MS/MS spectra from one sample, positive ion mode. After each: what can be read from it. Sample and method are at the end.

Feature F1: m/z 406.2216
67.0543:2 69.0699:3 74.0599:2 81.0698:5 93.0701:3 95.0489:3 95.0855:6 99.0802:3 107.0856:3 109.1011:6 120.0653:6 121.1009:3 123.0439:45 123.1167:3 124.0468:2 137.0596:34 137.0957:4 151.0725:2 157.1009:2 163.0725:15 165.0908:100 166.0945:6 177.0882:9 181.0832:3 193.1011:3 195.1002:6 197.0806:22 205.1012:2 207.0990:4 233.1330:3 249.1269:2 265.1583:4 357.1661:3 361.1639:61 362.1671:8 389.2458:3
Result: Fragment formulas: 361.1639 C20H25O6+, 165.0908 C10H13O2+, 123.0439 C7H7O2+. Likely formula C22H28O6 ([M+NH4]+, ion C22H32NO6+). Confidence 0.87. RT 5.2 min.

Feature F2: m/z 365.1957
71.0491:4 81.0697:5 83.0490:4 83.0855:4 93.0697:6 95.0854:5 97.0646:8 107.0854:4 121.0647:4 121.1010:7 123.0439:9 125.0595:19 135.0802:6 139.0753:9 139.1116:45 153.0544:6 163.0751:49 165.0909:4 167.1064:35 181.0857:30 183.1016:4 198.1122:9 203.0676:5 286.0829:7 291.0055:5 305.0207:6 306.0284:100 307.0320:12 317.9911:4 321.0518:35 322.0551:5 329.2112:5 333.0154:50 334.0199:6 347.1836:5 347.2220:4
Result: Likely formula C20H28O6 ([M+H]+, ion C20H29O6+). Much of the strong signal is not assigned to this ion. RT 5.2 min.

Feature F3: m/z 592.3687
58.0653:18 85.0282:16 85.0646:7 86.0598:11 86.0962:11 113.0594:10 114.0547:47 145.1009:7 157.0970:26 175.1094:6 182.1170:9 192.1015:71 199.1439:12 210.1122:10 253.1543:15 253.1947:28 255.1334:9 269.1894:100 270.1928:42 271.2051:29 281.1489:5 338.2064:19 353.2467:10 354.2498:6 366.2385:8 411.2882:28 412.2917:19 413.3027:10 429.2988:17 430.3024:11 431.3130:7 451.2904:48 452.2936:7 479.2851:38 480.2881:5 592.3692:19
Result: Peaks explained: 269.1894 C19H25O+, 192.1015 C11H14NO2+. Likely Destruxin A4, C=CCC1OC(=O)CCNC(=O)C(C)N(C)C(=O)C(C(C)CC)N(C)C(=O)C(C(C)CC)NC(=O)C2CCCN2C1=O or a close isomer (C30H49N5O7, [M+H]+). Class: Peptidomimetics. Confidence 0.82. RT 5.2 min.

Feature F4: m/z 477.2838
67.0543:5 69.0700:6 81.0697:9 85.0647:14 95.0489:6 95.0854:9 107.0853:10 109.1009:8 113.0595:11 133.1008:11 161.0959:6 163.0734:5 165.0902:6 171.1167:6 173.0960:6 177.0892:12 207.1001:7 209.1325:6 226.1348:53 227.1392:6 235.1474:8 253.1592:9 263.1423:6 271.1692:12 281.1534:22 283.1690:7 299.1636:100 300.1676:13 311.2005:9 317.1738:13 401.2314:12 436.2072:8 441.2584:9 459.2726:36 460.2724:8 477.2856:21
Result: Fragment formulas: 459.2726 C27H39O6+, 401.2314 C24H33O5+, 317.1738 C19H25O4+, 299.1636 C19H23O3+, 271.1692 C18H23O2+, 85.0647 C5H9O+. Likely formula C27H40O7 ([M+H]+, ion C27H41O7+). Confidence 0.81. RT 5.3 min.

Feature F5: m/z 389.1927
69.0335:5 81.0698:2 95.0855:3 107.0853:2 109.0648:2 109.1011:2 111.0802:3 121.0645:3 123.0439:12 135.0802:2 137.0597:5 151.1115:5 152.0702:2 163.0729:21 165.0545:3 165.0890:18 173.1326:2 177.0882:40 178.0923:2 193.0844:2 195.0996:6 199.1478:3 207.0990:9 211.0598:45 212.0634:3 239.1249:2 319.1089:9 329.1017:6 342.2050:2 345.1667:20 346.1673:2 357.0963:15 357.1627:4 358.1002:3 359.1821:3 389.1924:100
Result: Assigned ions: 345.1667 C18H26NaO5+, 211.0598 C10H11O5+, 177.0882 C9H14NaO2+, 165.0890 C8H14NaO2+, 163.0729 C8H12NaO2+, 123.0439 C7H7O2+. Likely formula C20H30O6 ([M+Na]+, ion C20H30NaO6+). Confidence 0.81. RT 5.3 min.

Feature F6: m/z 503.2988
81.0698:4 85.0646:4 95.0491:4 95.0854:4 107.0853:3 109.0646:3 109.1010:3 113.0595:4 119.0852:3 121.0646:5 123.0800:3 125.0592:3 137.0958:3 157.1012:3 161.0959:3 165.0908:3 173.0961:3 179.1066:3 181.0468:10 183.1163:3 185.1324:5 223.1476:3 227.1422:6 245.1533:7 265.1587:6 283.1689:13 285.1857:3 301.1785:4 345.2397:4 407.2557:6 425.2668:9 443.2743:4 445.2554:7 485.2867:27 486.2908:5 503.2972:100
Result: Ion formula probably C29H43O7+. A better scan would help confirm this. Confidence 0.80. RT 5.3 min.

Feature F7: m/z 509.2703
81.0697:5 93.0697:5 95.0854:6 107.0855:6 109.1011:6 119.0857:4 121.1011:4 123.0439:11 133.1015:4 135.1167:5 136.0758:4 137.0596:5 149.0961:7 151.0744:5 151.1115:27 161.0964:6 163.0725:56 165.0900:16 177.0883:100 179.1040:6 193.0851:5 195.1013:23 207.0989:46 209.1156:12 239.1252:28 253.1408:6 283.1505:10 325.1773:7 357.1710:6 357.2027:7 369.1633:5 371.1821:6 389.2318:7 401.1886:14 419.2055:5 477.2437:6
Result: Likely formula C25H42O9 ([M+Na]+, ion C25H42NaO9+). A better scan would help confirm this. Confidence 0.82. RT 5.3 min.

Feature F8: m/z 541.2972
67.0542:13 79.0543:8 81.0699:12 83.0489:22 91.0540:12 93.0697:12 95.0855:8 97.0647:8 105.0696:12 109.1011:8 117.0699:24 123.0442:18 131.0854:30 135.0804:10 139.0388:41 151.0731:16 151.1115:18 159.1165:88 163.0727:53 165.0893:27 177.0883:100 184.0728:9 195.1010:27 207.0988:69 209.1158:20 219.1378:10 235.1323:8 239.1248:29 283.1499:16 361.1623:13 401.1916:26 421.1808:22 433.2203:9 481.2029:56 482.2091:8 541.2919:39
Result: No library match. No formula scored well. Fragments with one fitting formula: 159.1165 C12H15+, 139.0388 C7H7O3+, 131.0854 C10H11+. RT 5.3 min.

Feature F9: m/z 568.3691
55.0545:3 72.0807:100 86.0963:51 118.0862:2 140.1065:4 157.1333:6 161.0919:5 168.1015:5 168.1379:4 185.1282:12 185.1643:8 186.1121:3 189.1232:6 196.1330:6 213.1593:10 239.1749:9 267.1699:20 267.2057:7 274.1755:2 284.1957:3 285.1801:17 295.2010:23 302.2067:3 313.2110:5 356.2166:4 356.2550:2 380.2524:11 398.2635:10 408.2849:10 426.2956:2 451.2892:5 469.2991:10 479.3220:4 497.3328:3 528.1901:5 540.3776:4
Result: Assigned ions: 86.0963 C5H12N+, 72.0807 C4H10N+. Tentatively CCCCC1CC(=O)NCC(=O)NC(C(C)C)C(=O)NC(CC(C)C)C(=O)NC(C)C(=O)NC(C(C)C)C(=O)O1 or a related isomer (C28H49N5O7, [M+H]+). Class: Peptidomimetics. Confidence 0.51. RT 5.4 min.

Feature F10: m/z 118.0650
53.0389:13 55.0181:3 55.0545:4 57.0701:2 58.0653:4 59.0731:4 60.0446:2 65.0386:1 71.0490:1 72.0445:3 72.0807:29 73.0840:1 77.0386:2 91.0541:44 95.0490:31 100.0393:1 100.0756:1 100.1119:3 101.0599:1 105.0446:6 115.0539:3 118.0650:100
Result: Assigned ions: 91.0541 C7H7+, 53.0389 C4H5+. Ion formula probably C8H8N+. RT 5.4 min.

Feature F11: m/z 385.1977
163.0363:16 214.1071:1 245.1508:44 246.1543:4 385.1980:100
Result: Likely formula C21H30O5 ([M+Na]+, ion C21H30NaO5+). Confidence 0.72. RT 5.4 min.
Chance of each structure for C21H30O5 [M+Na]+: Talarolutin A, CC1CC(=O)C2=C(O1)OC1(C)CCC3C(C)(C)C(O)CC(=O)C3(C)C1C2 0.06 | CC1CC(=O)C2=C(O1)OC1(C)CCC3(O)C(C)(C)CCC(=O)C3(C)C1C2 0.04 | something else 0.90

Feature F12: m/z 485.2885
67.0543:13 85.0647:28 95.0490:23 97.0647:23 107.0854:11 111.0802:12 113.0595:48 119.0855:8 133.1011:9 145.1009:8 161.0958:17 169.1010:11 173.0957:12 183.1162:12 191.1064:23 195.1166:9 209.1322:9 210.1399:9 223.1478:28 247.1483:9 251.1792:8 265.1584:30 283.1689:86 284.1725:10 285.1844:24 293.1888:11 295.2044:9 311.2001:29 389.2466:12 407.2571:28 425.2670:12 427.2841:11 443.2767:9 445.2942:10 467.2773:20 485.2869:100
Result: Ion formula probably C27H42NaO6+. This ion alone may not settle the call. Confidence 0.85. RT 5.4 min.

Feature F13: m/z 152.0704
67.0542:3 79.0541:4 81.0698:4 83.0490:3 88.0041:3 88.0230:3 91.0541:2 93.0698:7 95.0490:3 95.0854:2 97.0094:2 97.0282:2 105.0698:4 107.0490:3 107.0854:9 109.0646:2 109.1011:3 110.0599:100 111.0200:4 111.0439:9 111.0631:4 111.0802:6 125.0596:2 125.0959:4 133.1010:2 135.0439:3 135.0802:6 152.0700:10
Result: Main product ions: 111.0439 C6H7O2+, 110.0599 C6H8NO+, 93.0698 C7H9+. Tentatively Acetaminophen, CC(=O)Nc1ccc(O)cc1 (C8H9NO2, [M+H]+). Confidence 0.50. RT 5.4 min.
Chance of each structure for C8H9NO2 [M+H]+: Acetaminophen, CC(=O)Nc1ccc(O)cc1 0.50 | 3-Acetamidophenol, CC(=O)Nc1cccc(O)c1 0.13 | N-(6-oxocyclohexa-1,4-dien-1-yl)acetamide, CC(=O)NC1=CCC=CC1=O 0.03 | something else 0.34

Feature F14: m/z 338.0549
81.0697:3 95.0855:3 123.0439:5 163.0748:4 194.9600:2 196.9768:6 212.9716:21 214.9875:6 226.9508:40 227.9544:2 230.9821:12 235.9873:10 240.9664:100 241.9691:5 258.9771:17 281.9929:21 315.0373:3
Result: Likely inorganic or metal-containing ion. Confidence 0.80. RT 5.5 min.

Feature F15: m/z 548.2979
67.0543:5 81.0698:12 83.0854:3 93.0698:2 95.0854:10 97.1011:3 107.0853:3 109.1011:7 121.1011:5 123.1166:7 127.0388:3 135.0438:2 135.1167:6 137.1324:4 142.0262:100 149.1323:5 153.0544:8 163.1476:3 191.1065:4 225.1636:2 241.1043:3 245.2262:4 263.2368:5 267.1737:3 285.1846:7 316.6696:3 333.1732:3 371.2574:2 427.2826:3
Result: Assigned ions: 153.0544 C8H9O3+, 142.0262 C2H9NO4P+, 95.0854 C7H11+, 81.0698 C6H9+. Tentatively AKML D, CC1CCCC=CCCCCCCCCC(O)C(O)C2OC2C(OP(=O)(O)OCCN)CC=CC(=O)O1 (C26H46NO9P, [M+H]+). Confidence 0.66. RT 5.5 min.
Chance of each structure for C26H46NO9P [M+H]+: AKML D, CC1CCCC=CCCCCCCCCC(O)C(O)C2OC2C(OP(=O)(O)OCCN)CC=CC(=O)O1 0.66 | something else 0.34

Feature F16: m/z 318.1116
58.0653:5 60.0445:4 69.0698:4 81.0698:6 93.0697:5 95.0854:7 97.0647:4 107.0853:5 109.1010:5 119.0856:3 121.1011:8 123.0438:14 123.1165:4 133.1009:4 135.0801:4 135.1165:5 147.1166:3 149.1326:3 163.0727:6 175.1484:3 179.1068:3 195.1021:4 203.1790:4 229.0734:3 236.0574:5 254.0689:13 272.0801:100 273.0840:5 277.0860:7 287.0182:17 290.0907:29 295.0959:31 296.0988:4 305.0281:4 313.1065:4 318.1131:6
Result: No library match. No formula scored well. Fragments with one fitting formula: 123.0438 C7H7O2+, 121.1011 C9H13+, 95.0854 C7H11+. RT 5.5 min.

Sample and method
Species: Alternaria
Acquired on: Q Exactive
Run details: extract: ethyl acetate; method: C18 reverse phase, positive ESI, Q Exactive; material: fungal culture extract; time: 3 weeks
Data set: Chemical and Genetic Fungal Diversity
